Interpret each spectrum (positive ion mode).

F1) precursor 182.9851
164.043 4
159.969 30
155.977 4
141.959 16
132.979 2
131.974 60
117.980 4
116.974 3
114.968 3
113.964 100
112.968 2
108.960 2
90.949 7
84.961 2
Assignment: Likely inorganic or metal-containing ion. Elutes at 1.2 min.

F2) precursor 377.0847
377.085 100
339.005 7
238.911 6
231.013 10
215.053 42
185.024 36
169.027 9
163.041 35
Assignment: [M+Na]+ of C16H18O9; best candidate, uncertain: Chlorogenic Acid, O=C(C=Cc1ccc(O)c(O)c1)OC1CC(O)(C(=O)O)CC(O)C1O. A better scan would help confirm this. Elutes at 1.3 min.
Candidates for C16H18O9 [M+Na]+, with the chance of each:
  Chlorogenic Acid, O=C(C=Cc1ccc(O)c(O)c1)OC1CC(O)(C(=O)O)CC(O)C1O 50%
  Cryptochlorogenic acid, O=C(C=Cc1ccc(O)c(O)c1)OC1C(O)CC(O)(C(=O)O)CC1O 12%
  1-Caffeoylquinic acid, O=C(C=Cc1ccc(O)c(O)c1)OC1(C(=O)O)CC(O)C(O)C(O)C1 5%
  O=C(C=Cc1ccc(O)c(O)c1)OC1CC(O)C(C(=O)O)C(O)C1O 4%
  O=C(C=Cc1cccc(O)c1O)OC1C(O)CC(O)(C(=O)O)CC1O 4%
  something else 25%

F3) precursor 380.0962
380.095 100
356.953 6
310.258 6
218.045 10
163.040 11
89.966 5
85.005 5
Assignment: Tentatively HMBOA + O-Hex, COc1ccc2c(c1)OC(OC1OC(CO)C(O)C(O)C1O)C(=O)N2 or a related isomer (C15H19NO9, [M+Na]+). A better scan would help confirm this. Elutes at 1.3 min.
Candidates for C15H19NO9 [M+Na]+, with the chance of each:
  HMBOA + O-Hex, COc1ccc2c(c1)OC(OC1OC(CO)C(O)C(O)C1O)C(=O)N2 65%
  cyclo-dopa 5-O-glucoside, O=C(O)C1Cc2cc(OC3OC(CO)C(O)C(O)C3O)c(O)cc2N1 7%
  O=C1Nc2ccc(CO)cc2OC1OC1OC(CO)C(O)C(O)C1O 3%
  something else 25%

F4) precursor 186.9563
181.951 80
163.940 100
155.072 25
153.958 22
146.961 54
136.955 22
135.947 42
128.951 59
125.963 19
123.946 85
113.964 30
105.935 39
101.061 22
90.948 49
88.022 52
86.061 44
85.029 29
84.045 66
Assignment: Likely inorganic or metal-containing ion. Elutes at 1.3 min.

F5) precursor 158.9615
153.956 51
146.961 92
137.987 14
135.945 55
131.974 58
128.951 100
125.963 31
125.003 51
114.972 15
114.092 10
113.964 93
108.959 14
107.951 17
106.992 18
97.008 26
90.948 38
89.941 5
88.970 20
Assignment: Likely inorganic or metal-containing ion. Elutes at 1.2 min.

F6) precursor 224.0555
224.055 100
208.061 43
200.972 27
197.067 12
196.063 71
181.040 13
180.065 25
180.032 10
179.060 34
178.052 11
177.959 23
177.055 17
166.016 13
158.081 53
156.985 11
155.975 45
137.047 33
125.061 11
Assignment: The ion is C10H10NO5+. A better scan would help confirm this. Elutes at 1.2 min.

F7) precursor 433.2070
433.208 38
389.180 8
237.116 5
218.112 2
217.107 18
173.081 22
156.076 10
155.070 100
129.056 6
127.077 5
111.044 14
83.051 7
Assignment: Peaks explained: 173.081 C8H13O4+, 155.070 C8H11O3+. [M+H]+ of C20H32O10; best candidate, uncertain: 1,4,7,14,17,20-hexaoxacyclohexacosane-8,13,21,26-tetrone, O=C1CCCCC(=O)OCCOCCOC(=O)CCCCC(=O)OCCOCCO1. Likely class: Carboxylic acids and derivatives. Elutes at 1.3 min.
Candidates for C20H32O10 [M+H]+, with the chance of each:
  1,4,7,14,17,20-hexaoxacyclohexacosane-8,13,21,26-tetrone, O=C1CCCCC(=O)OCCOCCOC(=O)CCCCC(=O)OCCOCCO1 67%
  something else 33%

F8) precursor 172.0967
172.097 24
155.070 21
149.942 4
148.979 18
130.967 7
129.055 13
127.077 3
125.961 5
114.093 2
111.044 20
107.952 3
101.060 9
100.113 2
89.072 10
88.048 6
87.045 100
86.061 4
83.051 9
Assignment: Tentative composition C8H14NO3+. A better scan would help confirm this. Elutes at 1.2 min.

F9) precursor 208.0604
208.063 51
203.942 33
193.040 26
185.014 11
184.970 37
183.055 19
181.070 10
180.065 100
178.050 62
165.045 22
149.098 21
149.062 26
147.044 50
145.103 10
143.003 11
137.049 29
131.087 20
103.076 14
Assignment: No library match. Tentative formulas, best first: C10H10NO4+ 0.39. Neutral losses: CO to 180.065, CH2O to 178.050. Elutes at 1.3 min.

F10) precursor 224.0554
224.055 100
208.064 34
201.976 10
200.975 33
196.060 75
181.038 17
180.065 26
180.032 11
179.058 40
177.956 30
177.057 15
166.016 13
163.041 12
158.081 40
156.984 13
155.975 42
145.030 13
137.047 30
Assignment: The ion is C10H10NO5+. A better scan would help confirm this. Elutes at 1.3 min.

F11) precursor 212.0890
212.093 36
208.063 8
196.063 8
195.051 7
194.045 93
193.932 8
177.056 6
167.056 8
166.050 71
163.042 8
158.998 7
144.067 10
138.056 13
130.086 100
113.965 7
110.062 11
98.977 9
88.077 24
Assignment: Assigned ions: 138.056 C7H8NO2+, 130.086 C6H12NO2+. Likely formula C8H15NO4 ([M+Na]+, ion C8H15NNaO4+). Much of the strong signal is not assigned to this ion. Elutes at 1.3 min.

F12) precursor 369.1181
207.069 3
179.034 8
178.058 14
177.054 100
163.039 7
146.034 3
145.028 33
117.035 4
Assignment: Main product ions: 179.034 C9H7O4+, 177.054 C10H9O3+, 163.039 C9H7O3+, 145.028 C9H5O2+. [M+H]+ of C17H20O9; best candidate, uncertain: 3-O-Feruloylquinic acid, COc1cc(C=CC(=O)OC2CC(O)(C(=O)O)CC(O)C2O)ccc1O. Likely class: Organooxygen compounds. Elutes at 1.4 min.
Candidates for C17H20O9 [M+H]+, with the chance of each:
  3-O-Feruloylquinic acid, COc1cc(C=CC(=O)OC2CC(O)(C(=O)O)CC(O)C2O)ccc1O 68%
  COc1ccc(C=CC(=O)OC2CC(O)(C(=O)O)CC(O)C2O)cc1O 8%
  4-Feruloylquinic acid, COc1cc(C=CC(=O)OC2C(O)CC(O)(C(=O)O)CC2O)ccc1O 4%
  something else 20%

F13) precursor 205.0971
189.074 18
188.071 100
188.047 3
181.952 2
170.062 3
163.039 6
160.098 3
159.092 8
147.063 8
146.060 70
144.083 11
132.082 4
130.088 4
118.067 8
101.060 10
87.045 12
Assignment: Likely Tryptophan, NC(Cc1c[nH]c2ccccc12)C(=O)O (C11H12N2O2, [M+H]+). A better scan would help confirm this. Elutes at 1.2 min.
Candidates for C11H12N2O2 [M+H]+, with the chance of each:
  Tryptophan, NC(Cc1c[nH]c2ccccc12)C(=O)O 82%
  something else 18%

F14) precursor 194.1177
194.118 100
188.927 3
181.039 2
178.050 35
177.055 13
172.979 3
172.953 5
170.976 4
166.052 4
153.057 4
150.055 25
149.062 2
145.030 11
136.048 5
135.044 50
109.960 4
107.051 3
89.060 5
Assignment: Peaks explained: 150.055 C8H8NO2+, 135.044 C8H7O2+. Tentative composition C11H16NO2+. Elutes at 1.3 min.

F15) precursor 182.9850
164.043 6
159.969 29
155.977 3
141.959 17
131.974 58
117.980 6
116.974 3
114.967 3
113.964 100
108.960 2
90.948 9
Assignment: Likely inorganic or metal-containing ion. Elutes at 1.1 min.

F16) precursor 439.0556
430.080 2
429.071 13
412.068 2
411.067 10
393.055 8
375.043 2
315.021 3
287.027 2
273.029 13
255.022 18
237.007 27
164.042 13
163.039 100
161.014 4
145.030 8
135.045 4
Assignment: Reads as calcium adduct ion (CaC17H19O11+). Elutes at 1.2 min.

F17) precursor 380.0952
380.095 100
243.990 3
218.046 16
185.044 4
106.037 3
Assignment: Likely formula C15H19NO9 ([M+Na]+, ion C15H19NNaO9+). A better scan would help confirm this. Elutes at 1.4 min.
Candidates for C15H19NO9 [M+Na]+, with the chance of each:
  HMBOA + O-Hex, COc1ccc2c(c1)OC(OC1OC(CO)C(O)C(O)C1O)C(=O)N2 9%
  cyclo-dopa 5-O-glucoside, O=C(O)C1Cc2cc(OC3OC(CO)C(O)C(O)C3O)c(O)cc2N1 3%
  O=C(C=Cc1ccc(O)c(O)c1)NOC1OC(CO)C(O)C(O)C1O (in silico) 3%
  something else 85%

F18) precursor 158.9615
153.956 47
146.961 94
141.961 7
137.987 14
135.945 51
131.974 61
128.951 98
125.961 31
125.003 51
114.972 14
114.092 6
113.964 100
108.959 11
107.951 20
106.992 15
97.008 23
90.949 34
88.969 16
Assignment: Likely inorganic or metal-containing ion. Elutes at 1.3 min.

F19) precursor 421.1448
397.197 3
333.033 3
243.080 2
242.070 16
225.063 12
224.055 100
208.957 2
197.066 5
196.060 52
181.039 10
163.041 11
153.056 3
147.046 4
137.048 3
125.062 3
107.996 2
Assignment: Fragment formulas: 224.055 C10H10NO5+, 196.060 C9H10NO4+. [M+NH4]+ of C16H21NO11; probably COc1ccc2c(c1OC)OC(OC1OC(CO)C(O)C(O)C1O)C(=O)N2O or a near isomer. Elutes at 1.2 min.
Candidates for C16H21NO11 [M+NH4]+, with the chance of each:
  COc1ccc2c(c1OC)OC(OC1OC(CO)C(O)C(O)C1O)C(=O)N2O 71%
  something else 29%

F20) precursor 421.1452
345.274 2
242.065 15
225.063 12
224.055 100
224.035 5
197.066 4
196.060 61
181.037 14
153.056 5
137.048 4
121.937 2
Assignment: [M+NH4]+ of C16H21NO11; probably COc1ccc2c(c1OC)OC(OC1OC(CO)C(O)C(O)C1O)C(=O)N2O or a near isomer. Elutes at 1.3 min.
Candidates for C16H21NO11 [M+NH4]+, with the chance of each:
  COc1ccc2c(c1OC)OC(OC1OC(CO)C(O)C(O)C1O)C(=O)N2O 72%
  something else 28%

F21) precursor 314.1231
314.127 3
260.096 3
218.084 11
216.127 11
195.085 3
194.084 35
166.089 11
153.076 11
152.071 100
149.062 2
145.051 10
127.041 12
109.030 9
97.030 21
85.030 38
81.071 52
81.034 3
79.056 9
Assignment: Tentative composition C14H20NO7+. This ion alone may not settle the call. Elutes at 1.2 min.

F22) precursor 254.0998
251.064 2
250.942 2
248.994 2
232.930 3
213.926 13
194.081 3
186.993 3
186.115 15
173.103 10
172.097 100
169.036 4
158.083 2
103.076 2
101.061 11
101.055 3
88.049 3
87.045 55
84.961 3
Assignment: Main product ions: 172.097 C8H14NO3+, 87.045 C4H7O2+. Likely formula C10H17NO5 ([M+Na]+, ion C10H17NNaO5+). Elutes at 1.3 min.
Candidates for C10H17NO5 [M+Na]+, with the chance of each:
  2-[acetyl(2-acetyloxyethyl)amino]ethyl acetate, CC(=O)OCCN(CCOC(C)=O)C(C)=O 45%
  something else 55%

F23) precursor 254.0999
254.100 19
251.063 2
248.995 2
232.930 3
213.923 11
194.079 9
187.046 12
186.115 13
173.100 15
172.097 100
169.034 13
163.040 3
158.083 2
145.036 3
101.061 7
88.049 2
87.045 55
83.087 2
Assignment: Fragments: 194.079 C8H13NNaO3+, 172.097 C8H14NO3+, 87.045 C4H7O2+. [M+Na]+ of C10H17NO5; best candidate, uncertain: 2-[acetyl(2-acetyloxyethyl)amino]ethyl acetate, CC(=O)OCCN(CCOC(C)=O)C(C)=O. Elutes at 1.2 min.
Candidates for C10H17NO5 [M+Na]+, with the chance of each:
  2-[acetyl(2-acetyloxyethyl)amino]ethyl acetate, CC(=O)OCCN(CCOC(C)=O)C(C)=O 62%
  something else 38%

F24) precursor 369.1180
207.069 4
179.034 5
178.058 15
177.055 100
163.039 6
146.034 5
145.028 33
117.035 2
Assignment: Main product ions: 177.055 C10H9O3+, 163.039 C9H7O3+, 145.028 C9H5O2+. [M+H]+ of C17H20O9; best candidate, uncertain: 3-O-Feruloylquinic acid, COc1cc(C=CC(=O)OC2CC(O)(C(=O)O)CC(O)C2O)ccc1O. Likely class: Organooxygen compounds. Elutes at 1.3 min.
Candidates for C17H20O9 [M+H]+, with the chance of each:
  3-O-Feruloylquinic acid, COc1cc(C=CC(=O)OC2CC(O)(C(=O)O)CC(O)C2O)ccc1O 68%
  COc1ccc(C=CC(=O)OC2CC(O)(C(=O)O)CC(O)C2O)cc1O 8%
  4-Feruloylquinic acid, COc1cc(C=CC(=O)OC2C(O)CC(O)(C(=O)O)CC2O)ccc1O 4%
  something else 20%

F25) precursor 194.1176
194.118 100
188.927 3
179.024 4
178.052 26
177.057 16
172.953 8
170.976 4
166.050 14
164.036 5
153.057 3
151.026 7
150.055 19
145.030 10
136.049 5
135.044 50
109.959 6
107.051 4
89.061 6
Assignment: Fragment formulas: 150.055 C8H8NO2+, 135.044 C8H7O2+. Tentative composition C11H16NO2+. Elutes at 1.2 min.

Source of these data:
Sample origin: Zea mays
Acquired on: Q-Exactive
Sample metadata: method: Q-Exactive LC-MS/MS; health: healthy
Dataset: 3D-Maize I
Tags: Maize, Metabolomics, LC-MS/MS
